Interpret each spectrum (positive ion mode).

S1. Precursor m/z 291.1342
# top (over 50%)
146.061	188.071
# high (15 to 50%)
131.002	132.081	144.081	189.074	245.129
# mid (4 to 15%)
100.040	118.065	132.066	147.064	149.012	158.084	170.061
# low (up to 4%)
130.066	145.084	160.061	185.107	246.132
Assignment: Neutral losses: CH2O2 to 245.129. C15H19N2O4+; most likely C15H18N2O4 as [M+H]+. No structure assigned. RT = 7.7 min.
Structure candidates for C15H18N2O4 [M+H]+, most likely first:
CC(CC(=O)O)NC(Cc1c[nH]c2ccccc12)C(=O)O, p=18%
COC(=O)C(C)NC(Cc1c[nH]c2ccccc12)C(=O)O (in silico), p=9%
something else, p=73%

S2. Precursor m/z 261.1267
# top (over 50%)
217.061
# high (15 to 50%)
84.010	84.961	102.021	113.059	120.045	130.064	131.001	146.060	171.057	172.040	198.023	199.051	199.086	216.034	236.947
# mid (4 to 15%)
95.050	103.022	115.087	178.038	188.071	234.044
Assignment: Reads as calcium adduct ion (CaC13H21N2O+). RT = 8.0 min

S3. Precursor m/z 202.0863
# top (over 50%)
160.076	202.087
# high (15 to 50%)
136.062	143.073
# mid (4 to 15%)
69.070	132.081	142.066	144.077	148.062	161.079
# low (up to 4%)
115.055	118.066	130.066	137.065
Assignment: Neutral losses: C2H2O to 160.076. Tentative composition C12H12NO2+. RT = 7.7 min

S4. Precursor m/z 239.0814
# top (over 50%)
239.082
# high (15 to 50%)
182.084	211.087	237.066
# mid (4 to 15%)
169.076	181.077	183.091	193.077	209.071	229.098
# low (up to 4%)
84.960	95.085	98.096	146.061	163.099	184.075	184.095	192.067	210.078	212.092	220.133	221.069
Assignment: Neutral losses: CO to 211.087, CH2O to 209.071, CH2O2 to 193.077. C14H11N2O2+; most likely C14H10N2O2 as [M+H]+. No structure assigned. RT = 8.4 min

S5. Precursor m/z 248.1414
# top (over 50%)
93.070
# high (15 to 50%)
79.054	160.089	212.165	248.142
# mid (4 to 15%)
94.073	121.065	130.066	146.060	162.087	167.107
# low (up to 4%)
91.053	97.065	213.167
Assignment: Neutral losses: HCl to 212.165. Small ions: 130.066 C9H8N+, 93.070 C7H9+, 79.054 C6H7+. RT = 7.7 min

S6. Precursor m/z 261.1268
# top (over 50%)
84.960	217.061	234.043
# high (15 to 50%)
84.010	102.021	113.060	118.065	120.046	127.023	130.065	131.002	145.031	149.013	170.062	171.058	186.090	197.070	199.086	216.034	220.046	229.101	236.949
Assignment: Neutral losses: CH4O to 229.101. RT = 8.1 min

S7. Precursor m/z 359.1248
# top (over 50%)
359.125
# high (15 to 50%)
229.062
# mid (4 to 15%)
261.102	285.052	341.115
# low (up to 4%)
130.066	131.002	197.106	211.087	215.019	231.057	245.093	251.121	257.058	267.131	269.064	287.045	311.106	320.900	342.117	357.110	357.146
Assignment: Neutral losses: H2O to 341.115. Small ions: 130.066 C9H8N+. RT = 8.2 min

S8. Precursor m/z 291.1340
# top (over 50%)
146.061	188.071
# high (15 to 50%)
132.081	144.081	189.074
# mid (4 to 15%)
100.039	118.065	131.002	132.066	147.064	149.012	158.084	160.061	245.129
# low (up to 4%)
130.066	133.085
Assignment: Neutral losses: CH2O2 to 245.129. C15H19N2O4+; most likely C15H18N2O4 as [M+H]+. No structure assigned. RT = 7.7 min.
Structure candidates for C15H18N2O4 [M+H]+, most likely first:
CC(CC(=O)O)NC(Cc1c[nH]c2ccccc12)C(=O)O, p=18%
COC(=O)C(C)NC(Cc1c[nH]c2ccccc12)C(=O)O (in silico), p=9%
something else, p=73%

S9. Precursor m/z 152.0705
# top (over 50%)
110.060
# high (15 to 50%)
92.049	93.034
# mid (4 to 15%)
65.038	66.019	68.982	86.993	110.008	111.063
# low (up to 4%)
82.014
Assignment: Neutral losses: C2H2O to 110.060, C2H4O2 to 92.049. [M+H]+ of C8H9NO2, probably Acetaminophen, CC(=O)Nc1ccc(O)cc1. A better scan would help confirm this. RT = 8.1 min.
Structure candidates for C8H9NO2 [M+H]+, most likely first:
Acetaminophen, CC(=O)Nc1ccc(O)cc1, p=86%
something else, p=14%

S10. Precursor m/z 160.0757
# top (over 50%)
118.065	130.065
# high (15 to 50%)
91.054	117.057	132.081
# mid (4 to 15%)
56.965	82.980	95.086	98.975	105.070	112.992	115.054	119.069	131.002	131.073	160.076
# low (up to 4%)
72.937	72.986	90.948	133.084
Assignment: Neutral losses: CO to 132.081, CH2O to 130.065, C2H2O to 118.065, CH3NO to 115.054. Likely Indole-3-acetaldehyde, O=CCc1c[nH]c2ccccc12 or a close isomer (C10H9NO, [M+H]+). Class: Indoles and derivatives. RT = 7.8 min.
Structure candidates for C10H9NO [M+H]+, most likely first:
Indole-3-acetaldehyde, O=CCc1c[nH]c2ccccc12, p=33%
something else, p=67%

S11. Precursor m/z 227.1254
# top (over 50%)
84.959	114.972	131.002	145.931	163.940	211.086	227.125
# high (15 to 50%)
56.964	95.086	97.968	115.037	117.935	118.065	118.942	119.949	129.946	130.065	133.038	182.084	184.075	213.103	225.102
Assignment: Small ions: 130.065 C9H8N+, 118.065 C8H8N+. Commonly read as 130.065 (indole methylene), though other structures fit. RT = 8.2 min

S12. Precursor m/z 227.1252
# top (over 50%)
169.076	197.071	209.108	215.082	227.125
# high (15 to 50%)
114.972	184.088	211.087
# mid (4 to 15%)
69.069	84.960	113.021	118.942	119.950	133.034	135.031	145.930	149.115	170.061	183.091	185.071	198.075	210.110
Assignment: Small ions: 69.069 C5H9+. RT = 8.5 min

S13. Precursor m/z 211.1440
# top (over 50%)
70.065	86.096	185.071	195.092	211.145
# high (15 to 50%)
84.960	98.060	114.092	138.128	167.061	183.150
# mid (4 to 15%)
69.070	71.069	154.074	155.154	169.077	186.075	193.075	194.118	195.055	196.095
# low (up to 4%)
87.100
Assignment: Neutral losses: CO to 183.150. Tentatively Cyclo(proline-leucine), CC(C)CC1NC(=O)C2CCCN2C1=O or a related isomer (C11H18N2O2, [M+H]+). Class: Carboxylic acids and derivatives. RT = 8.4 min.
Structure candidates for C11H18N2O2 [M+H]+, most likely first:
Cyclo(proline-leucine), CC(C)CC1NC(=O)C2CCCN2C1=O, p=19%
something else, p=81%

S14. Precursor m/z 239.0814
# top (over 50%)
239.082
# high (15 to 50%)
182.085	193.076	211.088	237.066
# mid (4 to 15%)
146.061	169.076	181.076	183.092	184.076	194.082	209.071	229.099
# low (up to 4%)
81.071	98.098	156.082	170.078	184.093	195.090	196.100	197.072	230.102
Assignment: Neutral losses: CO to 211.088, CH2O to 209.071, CH2O2 to 193.076. The ion is C14H11N2O2+. RT = 8.4 min

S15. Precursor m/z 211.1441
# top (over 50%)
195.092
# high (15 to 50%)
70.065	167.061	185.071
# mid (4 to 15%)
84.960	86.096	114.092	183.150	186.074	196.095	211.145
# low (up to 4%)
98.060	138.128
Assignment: The ion is C11H19N2O2+. Much of the strong signal is not assigned to this ion. RT = 8.3 min

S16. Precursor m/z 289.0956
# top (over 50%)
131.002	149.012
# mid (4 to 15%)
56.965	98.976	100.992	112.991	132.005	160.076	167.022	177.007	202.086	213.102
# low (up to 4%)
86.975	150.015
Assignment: Reads as calcium adduct ion (CaC12H20NO3Na+). RT = 8.5 min

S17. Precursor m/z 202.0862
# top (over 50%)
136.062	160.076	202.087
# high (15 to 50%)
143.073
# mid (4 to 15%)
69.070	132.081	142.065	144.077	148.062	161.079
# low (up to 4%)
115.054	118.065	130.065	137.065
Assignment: Neutral losses: C2H2O to 160.076. Tentative composition C12H12NO2+. RT = 7.7 min

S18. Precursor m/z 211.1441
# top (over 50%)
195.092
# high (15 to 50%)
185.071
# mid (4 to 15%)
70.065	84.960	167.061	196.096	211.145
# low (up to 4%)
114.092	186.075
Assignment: The ion is C11H19N2O2+. A better scan would help confirm this. Much of the strong signal is not assigned to this ion. RT = 8.3 min

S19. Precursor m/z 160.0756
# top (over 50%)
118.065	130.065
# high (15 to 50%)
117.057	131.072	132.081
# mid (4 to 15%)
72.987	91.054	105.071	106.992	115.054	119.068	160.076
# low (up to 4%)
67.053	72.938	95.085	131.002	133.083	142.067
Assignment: Neutral losses: CO to 132.081, CH2O to 130.065, C2H2O to 118.065, CH3NO to 115.054. Likely Indole-3-acetaldehyde, O=CCc1c[nH]c2ccccc12 or a close isomer (C10H9NO, [M+H]+). Class: Indoles and derivatives. RT = 7.8 min.
Structure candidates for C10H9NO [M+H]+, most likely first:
Indole-3-acetaldehyde, O=CCc1c[nH]c2ccccc12, p=33%
something else, p=67%

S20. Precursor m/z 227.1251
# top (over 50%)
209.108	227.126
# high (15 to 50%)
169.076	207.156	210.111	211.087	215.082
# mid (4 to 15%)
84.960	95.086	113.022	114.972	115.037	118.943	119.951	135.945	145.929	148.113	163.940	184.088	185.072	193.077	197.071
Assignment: No confident match or formula. RT = 8.6 min

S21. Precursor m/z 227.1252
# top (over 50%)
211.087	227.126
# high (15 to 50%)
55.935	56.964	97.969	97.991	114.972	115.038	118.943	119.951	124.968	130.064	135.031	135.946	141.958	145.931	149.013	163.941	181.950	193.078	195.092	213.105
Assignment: Unassigned. RT = 8.2 min

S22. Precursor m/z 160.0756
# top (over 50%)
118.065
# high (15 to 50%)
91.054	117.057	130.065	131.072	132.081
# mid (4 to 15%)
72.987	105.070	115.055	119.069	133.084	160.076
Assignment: Neutral losses: CO to 132.081, CH2O to 130.065, C2H2O to 118.065, CH3NO to 115.055. Likely Indole-3-acetaldehyde, O=CCc1c[nH]c2ccccc12 or a close isomer (C10H9NO, [M+H]+). Class: Indoles and derivatives. RT = 7.9 min.
Structure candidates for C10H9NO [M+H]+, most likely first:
Indole-3-acetaldehyde, O=CCc1c[nH]c2ccccc12, p=34%
something else, p=66%

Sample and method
Organism: Pseudomonas fluorescens
MS platform: maXis
Preparation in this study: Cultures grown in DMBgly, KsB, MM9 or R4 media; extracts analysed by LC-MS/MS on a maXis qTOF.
This injection: medium: DMBgly; strain: Pf0-1 LK194 Gac+
Title: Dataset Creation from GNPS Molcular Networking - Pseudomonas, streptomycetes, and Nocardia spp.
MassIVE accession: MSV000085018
